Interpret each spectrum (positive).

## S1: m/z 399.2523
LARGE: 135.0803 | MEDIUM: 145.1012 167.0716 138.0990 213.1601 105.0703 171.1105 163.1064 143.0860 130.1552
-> Ion formula probably C25H35O4+. Much of the strong signal is not assigned to this ion. Eluted at 7.7 min.

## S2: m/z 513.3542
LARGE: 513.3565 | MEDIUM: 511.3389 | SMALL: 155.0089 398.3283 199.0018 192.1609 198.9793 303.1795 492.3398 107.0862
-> Ion formula probably C30H50NaO5+. Another ion of the same compound would help confirm this. Eluted at 6.1 min.

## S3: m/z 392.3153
LARGE: 107.0499 [C7H7O+] 332.2958 [C22H38NO+ (loss of C2H4O2)] 133.0634 [C9H9O+] 226.2504 [C15H32N+] | MEDIUM: 136.0742 [C8H10NO+] 333.2933 149.0217 [C8H5O3+] 113.0633 374.3208 110.9760
-> Ion formula probably C24H42NO3+. Estimated probability 0.87. Eluted at 7.0 min.

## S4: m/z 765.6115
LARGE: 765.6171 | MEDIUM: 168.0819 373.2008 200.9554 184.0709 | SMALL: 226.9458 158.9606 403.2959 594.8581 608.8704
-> Tentatively the lipid PC 33:0 (C41H82NO8P, [M+NH4]+). Eluted at 8.8 min.

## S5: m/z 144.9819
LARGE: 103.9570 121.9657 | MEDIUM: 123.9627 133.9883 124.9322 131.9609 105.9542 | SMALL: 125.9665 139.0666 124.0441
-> Likely inorganic or metal-containing ion. Estimated probability 0.80. Eluted at 9.1 min.

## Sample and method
Organism listed for the study: Scleractinia
Mass spectrometer: maXis
Preparation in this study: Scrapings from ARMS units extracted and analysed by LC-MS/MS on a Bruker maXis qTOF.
Study design: Scrapings from autonomous reef monitoring structures (ARMS) deployed around Papua New Guinea along a known pH gradient were profiled by LC-MS. The study aims to relate the metabolomes of the reef communities to the pH gradient.
Run details: method: maXis qTOF LC-MS; material: ARMS unit scrapings; setting: coral reef with pH gradient, Papua New Guinea
Dataset: Papua New Guinea pH gradient ARMS
Tags: marine, coral, ARMS
